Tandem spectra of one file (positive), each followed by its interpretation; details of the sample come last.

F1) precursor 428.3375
347.2579:100[C22H35O3+] 379.2841:55[C23H39O4+] 85.0284:23[C4H5O2+] 191.1431:19[C13H19O+] 348.2618:17 177.1276:14[C12H17O+] 305.2100:14 69.0702:13[C5H9+] 135.0804:12[C9H11O+] 80.9480:9 107.0856:8[C8H11+] 95.0852:7[C7H11+] 209.1531:7[C13H21O2+] 67.0546:5[C5H7+]
Result: Ion C24H46NO5+, likely [M+NH4]+ of C24H42O5; structure open. Observed at 304 s.

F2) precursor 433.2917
369.2401:100 433.2949:63[precursor] 89.0596:56 133.0860:36 401.2652:34[C23H38NaO4+] 119.0854:18[C9H11+] 397.3485:17 80.9479:17 95.0856:10[C7H11+] 109.1009:7[C8H13+] 379.3365:7 97.0649:5[C6H9O+] 145.1337:5 121.1013:5[C9H13+]
Result: Ion C24H42NaO5+, likely [M+Na]+ of C24H42O5; structure open. This scan alone may not settle the call. Observed at 304 s.

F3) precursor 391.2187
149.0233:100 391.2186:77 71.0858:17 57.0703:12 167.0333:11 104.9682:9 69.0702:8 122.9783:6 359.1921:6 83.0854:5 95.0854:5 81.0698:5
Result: Small ions: 83.0854 C6H11+, 71.0858 C5H11+, 69.0702 C5H9+, 57.0703 C4H9+. No confident formula. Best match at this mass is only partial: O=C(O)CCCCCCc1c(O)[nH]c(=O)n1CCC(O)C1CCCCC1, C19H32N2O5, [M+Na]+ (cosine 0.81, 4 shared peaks). Observed at 305 s.

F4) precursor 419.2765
419.2775:100[precursor] 318.1799:53[C17H27NaO4+•] 319.1873:45[C17H28NaO4+] 147.0416:35[C7H8NaO2+] 320.1917:4 401.2676:3[C23H38NaO4+] 259.1668:3[C15H24NaO2+] 378.2986:3 134.0337:3 339.2524:2[C20H35O4+]
Result: Ion C23H40NaO5+, likely [M+Na]+ of C23H40O5; structure open. Observed at 306 s.

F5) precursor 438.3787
89.0597:100 133.0859:65 239.1488:62[C10H23O6+] 177.1122:11 57.0703:10[C4H9+] 71.0858:9[C5H11+] 73.0287:7[C3H5O2+] 151.0965:6[C6H15O4+] 85.1013:6[C6H13+] 195.1227:4[C8H19O5+]
Result: Ion C23H52NO6+, likely [M+NH4]+ of C23H48O6; structure open. Class: Organooxygen compounds. Observed at 307 s.
Candidates for C23H48O6 [M+NH4]+, with the chance of each: 2-[2-[2-[2-(2-tridecoxyethoxy)ethoxy]ethoxy]ethoxy]ethanol, CCCCCCCCCCCCCOCCOCCOCCOCCOCCO, p=20%; CCCCCCCCCCCC(C)OCCOCCOCCOCCOCCO (in silico), p=11%; not listed, p=69%

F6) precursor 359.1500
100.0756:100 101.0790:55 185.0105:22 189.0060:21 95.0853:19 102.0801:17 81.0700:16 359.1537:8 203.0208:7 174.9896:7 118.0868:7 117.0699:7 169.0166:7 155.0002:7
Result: Small ions: 118.0868 C5H12NO2+, 117.0699 C9H9+, 100.0756 C5H10NO+, 95.0853 C7H11+, 81.0700 C6H9+. No confident formula. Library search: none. Observed at 307 s.

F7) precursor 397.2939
347.2578:100[C22H35O3+] 112.9998:87 69.0702:75[C5H9+] 81.0700:69[C6H9+] 101.0960:55[C6H13O+] 379.2835:54[C23H39O4+] 147.1168:50[C11H15+] 95.0855:49[C7H11+] 183.1379:49[C11H19O2+] 165.1275:39[C11H17O+] 279.1951:39[C17H27O3+] 85.0649:38[C5H9O+] 57.0703:37[C4H9+] 197.1535:35[C12H21O2+]
Result: Ion C23H41O5+, likely [M+H]+ of C23H40O5; structure open. Observed at 308 s.

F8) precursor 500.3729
372.2534:100[C23H34NO3+] 105.0698:31[C8H9+] 258.1850:24[C17H24NO+] 373.2561:13 354.2423:11[C23H32NO2+] 500.3736:5[precursor] 80.9480:4
Result: Tentative composition C31H50NO4+. Observed at 308 s.

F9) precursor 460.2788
419.2769:100 89.0597:67 401.2661:63 73.0286:49[C3H5O2+] 133.0858:49 119.0858:28[C9H11+] 460.2816:23[precursor] 420.2817:15 177.1129:14 387.2527:12 80.9483:7 363.2760:5 90.9764:5 333.2030:4
Result: Tentative composition C21H44NNaO6P+. This ion alone may not settle the call. Observed at 308 s.

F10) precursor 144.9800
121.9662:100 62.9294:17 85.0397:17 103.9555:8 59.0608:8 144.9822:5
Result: Reads as inorganic or metal-containing ion. This scan alone may not settle the call. Observed at 309 s.

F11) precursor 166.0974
124.0869:100[C6H10N3+] 166.0973:41[precursor] 84.9598:22 148.0867:11[C8H10N3+] 120.0807:11 125.0708:10[C6H9N2O+] 125.0821:9 83.0604:9[C4H7N2+] 107.0603:5[C6H7N2+] 102.9702:5 149.0707:5[C8H9N2O+] 84.0444:5[C4H6NO+]
Result: Ion C8H12N3O+, likely [M+H]+ of C8H11N3O; structure open. Observed at 310 s.
Candidates for C8H11N3O [M+H]+, with the chance of each: N-(2,4-diaminophenyl)acetamide, CC(=O)Nc1ccc(N)cc1N, p=8%; CC(=O)Nc1cnc(C)nc1C (in silico), p=5%; N-(2,5-dimethylpyrimidin-4-yl)acetamide, CC(=O)Nc1nc(C)ncc1C (in silico), p=3%; not listed, p=84%

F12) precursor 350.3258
151.0966:100[C6H15O4+] 89.0597:80 73.0287:59[C3H5O2+] 179.1430:22[C12H19O+] 133.0859:16 57.0704:15[C4H9+] 71.0858:15[C5H11+] 85.1012:10[C6H13+] 123.0804:10[C8H11O+] 95.0856:8[C7H11+] 179.0919:7 107.0706:7[C4H11O3+] 107.0861:6[C8H11+] 293.2119:6
Result: [M+NH4]+ of C19H40O4; a weak lead is 2-[2-(2-tridecoxyethoxy)ethoxy]ethanol, CCCCCCCCCCCCCOCCOCCOCCO or something close to it. Class: Organooxygen compounds. Observed at 310 s.
Candidates for C19H40O4 [M+NH4]+, with the chance of each: 2-[2-(2-tridecoxyethoxy)ethoxy]ethanol, CCCCCCCCCCCCCOCCOCCOCCO, p=61%; 2-[2-[2-(11-methyldodecoxy)ethoxy]ethoxy]ethanol, CC(C)CCCCCCCCCCOCCOCCOCCO, p=3%; not listed, p=36%

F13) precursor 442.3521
379.2844:100[C23H39O4+] 305.2469:77 347.2572:76[C22H35O3+] 73.0286:47[C3H5O2+] 89.0597:47 80.9480:27 351.2898:27[C22H39O3+] 81.0700:23[C6H9+] 133.0859:23 121.1014:19[C9H13+] 319.2639:19 95.0856:18[C7H11+] 361.2749:10[C23H37O3+] 69.0703:10[C5H9+]
Result: Tentative composition C25H48NO5+. Observed at 310 s.

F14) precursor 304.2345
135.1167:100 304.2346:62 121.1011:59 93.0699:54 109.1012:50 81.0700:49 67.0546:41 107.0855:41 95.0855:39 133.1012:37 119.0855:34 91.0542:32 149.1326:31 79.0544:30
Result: Tentative composition C20H31O2+. The selected precursor is its M+1 isotope peak. Observed at 310 s.

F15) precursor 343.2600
343.2634:100[precursor] 89.0597:68 117.0697:58[C9H9+] 131.0854:48[C10H11+] 133.0861:44 145.1012:41[C11H13+] 173.1323:34[C13H17+] 159.1171:34[C12H15+] 81.0700:31[C6H9+] 95.0854:31[C7H11+] 67.0546:30[C5H7+] 311.2355:27[C22H31O+] 80.9480:26 72.0812:25
Result: Tentative composition C23H35O2+. Observed at 310 s.

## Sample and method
Source given for the study: environmental samples
Acquired on: Q Exactive
Preparation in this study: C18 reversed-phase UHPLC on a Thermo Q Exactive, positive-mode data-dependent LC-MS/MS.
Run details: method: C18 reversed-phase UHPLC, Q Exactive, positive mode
Study: EMP 500 Metabolomics
Keywords: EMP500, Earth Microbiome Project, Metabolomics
